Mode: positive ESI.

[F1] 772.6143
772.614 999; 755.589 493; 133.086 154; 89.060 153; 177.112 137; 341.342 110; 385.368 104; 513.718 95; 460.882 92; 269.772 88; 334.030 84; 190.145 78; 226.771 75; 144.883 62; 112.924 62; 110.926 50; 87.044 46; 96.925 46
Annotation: Tentative composition C40H86NO12+. Estimated probability 0.51. Retention 1015 s.
Chance of each structure for C40H82O12 [M+NH4]+: CCCCCCCCCCCCCCCCCCOCCOCCOCCOCCOCCOCCOCCOCCOCCOCCOCCO, p=0.11 | other, p=0.89
Peak formulas, by exact mass: 87.044 C4H7O2+ | 89.060 C4H9O2+ | 133.086 C6H13O3+ | 177.112 C8H17O4+ | 385.368 C24H49O3+ | 755.589 C40H83O12+ | 772.614 C40H86NO12+ precursor

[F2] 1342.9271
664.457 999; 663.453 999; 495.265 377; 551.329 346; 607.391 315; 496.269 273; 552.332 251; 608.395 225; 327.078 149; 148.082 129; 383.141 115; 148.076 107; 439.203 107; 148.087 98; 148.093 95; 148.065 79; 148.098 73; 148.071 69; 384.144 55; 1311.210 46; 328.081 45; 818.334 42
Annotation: Tentative composition C84H130NO8P2+. Another ion of the same compound would help confirm this. Some main peaks are unassigned, so the spectrum may be mixed. Retention 1008 s.

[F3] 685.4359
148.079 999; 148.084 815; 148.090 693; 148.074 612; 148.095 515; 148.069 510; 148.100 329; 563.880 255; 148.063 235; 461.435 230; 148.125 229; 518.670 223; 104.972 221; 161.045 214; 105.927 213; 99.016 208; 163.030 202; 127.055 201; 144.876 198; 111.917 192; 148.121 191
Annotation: Tentative composition C42H63NaO4P+. Another ion of the same compound would help confirm this. Some main peaks are unassigned, so the spectrum may be mixed. Retention 1007 s.

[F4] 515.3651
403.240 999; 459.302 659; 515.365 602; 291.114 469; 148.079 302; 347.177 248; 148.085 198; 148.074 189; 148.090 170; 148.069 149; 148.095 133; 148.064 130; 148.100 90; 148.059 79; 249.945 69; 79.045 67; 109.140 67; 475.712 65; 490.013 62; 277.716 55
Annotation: [M+H]+ of C32H51O3P; a weak lead is Irgafos 38, CCOP(Oc1c(C)cc(C(C)(C)C)cc1C(C)(C)C)Oc1c(C)cc(C(C)(C)C)cc1C(C)(C)C or something close to it. Estimated probability 0.58. Retention 1031 s.
Chance of each structure for C32H51O3P [M+H]+: Irgafos 38, CCOP(Oc1c(C)cc(C(C)(C)C)cc1C(C)(C)C)Oc1c(C)cc(C(C)(C)C)cc1C(C)(C)C, p=0.11 | CCCCOP(Oc1ccc(C(C)(C)C)cc1C(C)(C)C)Oc1ccc(C(C)(C)C)cc1C(C)(C)C (in silico), p=0.03 | other, p=0.86
Peak formulas, by exact mass: 291.114 C16H20O3P+ | 347.177 C20H28O3P+ | 403.240 C24H36O3P+ | 459.302 C28H44O3P+ | 515.365 C32H52O3P+ precursor

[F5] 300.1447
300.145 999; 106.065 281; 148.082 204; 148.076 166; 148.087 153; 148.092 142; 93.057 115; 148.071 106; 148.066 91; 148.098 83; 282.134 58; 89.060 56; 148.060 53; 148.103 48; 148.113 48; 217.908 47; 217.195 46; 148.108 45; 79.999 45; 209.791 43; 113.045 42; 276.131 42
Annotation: Mass differences fit H2O to 282.134. Fragments with one fitting formula: 148.108 C5H14N3O2+, 106.065 C7H8N+, 89.060 C4H9O2+. Possible markers: 89.060 (polyethylene glycol unit). No confident formula. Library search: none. Retention 1047 s.

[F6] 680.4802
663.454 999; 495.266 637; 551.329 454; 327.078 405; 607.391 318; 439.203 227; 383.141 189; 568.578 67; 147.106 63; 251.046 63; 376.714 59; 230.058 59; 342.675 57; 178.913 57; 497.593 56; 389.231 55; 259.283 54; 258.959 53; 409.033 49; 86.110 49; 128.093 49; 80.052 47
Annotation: [M+NH4]+ of C42H63O4P; best candidate, uncertain: Tris(2,4-di-tert-butylphenyl)phosphate, CC(C)(C)c1ccc(OP(=O)(Oc2ccc(C(C)(C)C)cc2C(C)(C)C)Oc2ccc(C(C)(C)C)cc2C(C)(C)C)c(C(C)(C)C)c1. Estimated probability 0.69. Retention 1013 s.
Chance of each structure for C42H63O4P [M+NH4]+: Tris(2,4-di-tert-butylphenyl)phosphate, CC(C)(C)c1ccc(OP(=O)(Oc2ccc(C(C)(C)C)cc2C(C)(C)C)Oc2ccc(C(C)(C)C)cc2C(C)(C)C)c(C(C)(C)C)c1, p=0.69 | tris(3,5-ditert-butylphenyl) phosphate, CC(C)(C)c1cc(OP(=O)(Oc2cc(C(C)(C)C)cc(C(C)(C)C)c2)Oc2cc(C(C)(C)C)cc(C(C)(C)C)c2)cc(C(C)(C)C)c1, p=0.04 | other, p=0.27
Peak formulas, by exact mass: 230.058 C9H13NO4P+ | 251.046 C12H12O4P+ | 327.078 C18H16O4P+ | 383.141 C22H24O4P+ | 439.203 C26H32O4P+ | 495.266 C30H40O4P+ | 551.329 C34H48O4P+ | 607.391 C38H56O4P+ | 663.454 C42H64O4P+

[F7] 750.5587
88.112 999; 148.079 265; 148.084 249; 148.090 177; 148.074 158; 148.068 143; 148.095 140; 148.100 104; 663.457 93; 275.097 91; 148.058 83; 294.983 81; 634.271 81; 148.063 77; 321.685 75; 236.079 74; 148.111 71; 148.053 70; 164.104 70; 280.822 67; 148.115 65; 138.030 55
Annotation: Fragments with one fitting formula: 138.030 C5H4N3O2+, 88.112 C5H14N+. No confident formula. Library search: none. Retention 1008 s.

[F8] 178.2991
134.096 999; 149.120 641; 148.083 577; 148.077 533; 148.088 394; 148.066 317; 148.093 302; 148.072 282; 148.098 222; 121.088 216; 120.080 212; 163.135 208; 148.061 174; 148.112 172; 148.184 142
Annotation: No confident formula. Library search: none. Retention 1012 s.

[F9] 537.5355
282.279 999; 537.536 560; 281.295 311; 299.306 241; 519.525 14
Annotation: [M+H]+ of C34H68N2O2; probably N-[2-(hexadecanoylamino)ethyl]hexadecanamide, CCCCCCCCCCCCCCCC(=O)NCCNC(=O)CCCCCCCCCCCCCCC or a near isomer. Estimated probability 0.73. Retention 1024 s.
Chance of each structure for C34H68N2O2 [M+H]+: N-[2-(hexadecanoylamino)ethyl]hexadecanamide, CCCCCCCCCCCCCCCC(=O)NCCNC(=O)CCCCCCCCCCCCCCC, p=0.73 | 2-hexyl-N-[2-(2-hexyldecanoylamino)ethyl]decanamide, CCCCCCCCC(CCCCCC)C(=O)NCCNC(=O)C(CCCCCC)CCCCCCCC, p=0.04 | other, p=0.23
Peak formulas, by exact mass: 281.295 C18H37N2+ | 282.279 C18H36NO+ | 299.306 C18H39N2O+ | 537.536 C34H69N2O2+ precursor

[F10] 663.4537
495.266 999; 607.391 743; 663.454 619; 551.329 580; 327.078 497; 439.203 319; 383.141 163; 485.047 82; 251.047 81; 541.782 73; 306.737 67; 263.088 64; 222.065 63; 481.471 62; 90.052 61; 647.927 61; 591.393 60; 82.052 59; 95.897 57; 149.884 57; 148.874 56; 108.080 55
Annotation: Mass differences fit C4H8 to 607.391. No confident formula. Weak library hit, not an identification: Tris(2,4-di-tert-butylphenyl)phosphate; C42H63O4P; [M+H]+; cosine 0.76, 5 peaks. Retention 1044 s.

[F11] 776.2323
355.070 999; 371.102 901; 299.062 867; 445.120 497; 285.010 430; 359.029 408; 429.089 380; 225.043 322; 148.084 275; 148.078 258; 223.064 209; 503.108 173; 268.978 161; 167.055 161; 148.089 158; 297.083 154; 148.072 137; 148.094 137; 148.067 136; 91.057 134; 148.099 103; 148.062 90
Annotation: Reads as siloxane background ion. Estimated probability 0.95. Retention 1027 s.

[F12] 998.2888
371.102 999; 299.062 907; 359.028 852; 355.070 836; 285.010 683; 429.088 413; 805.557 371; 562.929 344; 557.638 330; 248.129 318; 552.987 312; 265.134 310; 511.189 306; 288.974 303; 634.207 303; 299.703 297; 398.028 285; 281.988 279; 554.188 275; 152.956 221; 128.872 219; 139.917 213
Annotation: Reads as siloxane background ion. A better scan would help confirm this. Estimated probability 0.93. Retention 1053 s.

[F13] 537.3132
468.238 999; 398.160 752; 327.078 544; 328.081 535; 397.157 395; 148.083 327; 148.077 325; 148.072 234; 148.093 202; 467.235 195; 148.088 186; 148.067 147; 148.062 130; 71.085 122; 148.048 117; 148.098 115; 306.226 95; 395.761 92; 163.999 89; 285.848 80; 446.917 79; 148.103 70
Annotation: Tentative composition C33H46O4P+. A better scan would help confirm this. Retention 1016 s.

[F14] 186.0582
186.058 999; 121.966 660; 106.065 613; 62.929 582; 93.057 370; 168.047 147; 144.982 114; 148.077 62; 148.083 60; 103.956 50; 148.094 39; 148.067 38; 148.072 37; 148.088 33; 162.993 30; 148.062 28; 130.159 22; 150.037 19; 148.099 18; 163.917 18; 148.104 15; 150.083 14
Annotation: Reads as metal adduct ion. Estimated probability 0.51. Retention 1005 s.

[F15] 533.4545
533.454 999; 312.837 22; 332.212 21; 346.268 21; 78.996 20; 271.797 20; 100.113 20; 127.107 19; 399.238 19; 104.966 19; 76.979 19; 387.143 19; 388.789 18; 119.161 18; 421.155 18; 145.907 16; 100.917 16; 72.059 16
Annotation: The ion is C32H62NaO4+. Another ion of the same compound would help confirm this. Retention 1017 s.

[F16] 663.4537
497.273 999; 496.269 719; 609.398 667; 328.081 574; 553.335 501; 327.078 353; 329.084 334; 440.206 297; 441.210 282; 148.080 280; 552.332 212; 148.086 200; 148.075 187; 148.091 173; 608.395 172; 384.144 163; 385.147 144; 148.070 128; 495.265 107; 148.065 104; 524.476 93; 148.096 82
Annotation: Ion C42H64O4P+, likely [M+H]+ of C42H63O4P; structure open. Some main peaks are unassigned, so the spectrum may be mixed. Retention 1013 s.

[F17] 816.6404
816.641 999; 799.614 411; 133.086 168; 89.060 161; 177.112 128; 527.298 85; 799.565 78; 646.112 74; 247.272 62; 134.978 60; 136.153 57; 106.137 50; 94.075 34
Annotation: Ion C42H90NO13+, likely [M+NH4]+ of C42H86O13; structure open. A better scan would help confirm this. Estimated probability 0.79. Retention 1014 s.
Chance of each structure for C42H86O13 [M+NH4]+: CCCCCCCCCCCCCCCCCCOCCOCCOCCOCCOCCOCCOCCOCCOCCOCCOCCOCCO, p=0.28 | other, p=0.72
Peak formulas, by exact mass: 89.060 C4H9O2+ | 133.086 C6H13O3+ | 177.112 C8H17O4+ | 799.614 C42H87O13+ | 816.641 C42H90NO13+ precursor

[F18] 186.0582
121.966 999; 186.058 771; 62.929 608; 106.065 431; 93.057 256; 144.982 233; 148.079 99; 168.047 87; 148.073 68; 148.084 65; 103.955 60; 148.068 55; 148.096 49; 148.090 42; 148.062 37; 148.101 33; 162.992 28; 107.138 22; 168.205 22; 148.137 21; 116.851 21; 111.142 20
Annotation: Reads as metal adduct ion. Estimated probability 0.51. Retention 1055 s.

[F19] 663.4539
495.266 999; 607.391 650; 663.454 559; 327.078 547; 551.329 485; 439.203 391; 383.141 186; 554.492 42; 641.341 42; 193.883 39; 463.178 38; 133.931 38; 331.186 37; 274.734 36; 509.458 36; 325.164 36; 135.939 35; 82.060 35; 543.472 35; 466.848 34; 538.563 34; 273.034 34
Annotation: Mass differences fit C4H8 to 607.391. Ranked ion formulas (unconfirmed): C42H64O4P+ (62% of fragment height). The first would be C42H63O4P as [M+H]+. Under C42H64O4P+: fragment formulas: 607.391 C38H56O4P+, 551.329 C34H48O4P+, 495.266 C30H40O4P+, 439.203 C26H32O4P+, 383.141 C22H24O4P+, 327.078 C18H16O4P+. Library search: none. Retention 1072 s.

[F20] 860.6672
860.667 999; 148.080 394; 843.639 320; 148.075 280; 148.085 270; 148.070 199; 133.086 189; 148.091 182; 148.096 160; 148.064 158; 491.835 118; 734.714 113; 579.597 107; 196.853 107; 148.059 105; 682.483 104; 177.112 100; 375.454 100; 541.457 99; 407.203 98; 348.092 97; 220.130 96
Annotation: Mass differences fit NH3 to 843.639. Fragments with one fitting formula: 133.086 C6H13O3+. Possible markers: 133.086 (polyethylene glycol unit). No confident formula. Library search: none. Retention 1012 s.

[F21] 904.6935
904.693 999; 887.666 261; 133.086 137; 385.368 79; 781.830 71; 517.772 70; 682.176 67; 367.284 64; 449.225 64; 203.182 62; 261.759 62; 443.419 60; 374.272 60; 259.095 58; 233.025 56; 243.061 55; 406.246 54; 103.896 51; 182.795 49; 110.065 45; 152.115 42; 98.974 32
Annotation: Mass differences fit NH3 to 887.666. Fragments with one fitting formula: 133.086 C6H13O3+. Possible markers: 133.086 (polyethylene glycol unit). No confident formula. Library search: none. Retention 1011 s.

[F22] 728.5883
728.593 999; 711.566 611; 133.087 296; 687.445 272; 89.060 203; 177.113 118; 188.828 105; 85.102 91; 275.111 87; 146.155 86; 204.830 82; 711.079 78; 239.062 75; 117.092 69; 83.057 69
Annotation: Fragments with one fitting formula: 89.060 C4H9O2+, 85.102 C6H13+. Possible markers: 89.060 (polyethylene glycol unit). No confident formula. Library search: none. Retention 1017 s.

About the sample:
Organism: Escherichia coli
Mass spectrometer: Orbitrap Fusion Lumos
Study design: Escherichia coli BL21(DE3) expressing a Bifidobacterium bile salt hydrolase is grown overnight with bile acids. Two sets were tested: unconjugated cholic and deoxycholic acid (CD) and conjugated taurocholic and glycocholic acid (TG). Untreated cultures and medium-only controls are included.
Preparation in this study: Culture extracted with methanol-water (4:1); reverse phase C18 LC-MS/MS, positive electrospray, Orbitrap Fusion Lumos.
Run details: genotype: expressing Bifidobacterium bile salt hydrolase; treatment: untreated; extract: methanol-water (4:1); method: C18 reverse phase, positive ESI, Orbitrap Fusion Lumos; material: bacterial culture; strain: BL21(DE3); bile acid set: unconjugated (CD)
Dataset: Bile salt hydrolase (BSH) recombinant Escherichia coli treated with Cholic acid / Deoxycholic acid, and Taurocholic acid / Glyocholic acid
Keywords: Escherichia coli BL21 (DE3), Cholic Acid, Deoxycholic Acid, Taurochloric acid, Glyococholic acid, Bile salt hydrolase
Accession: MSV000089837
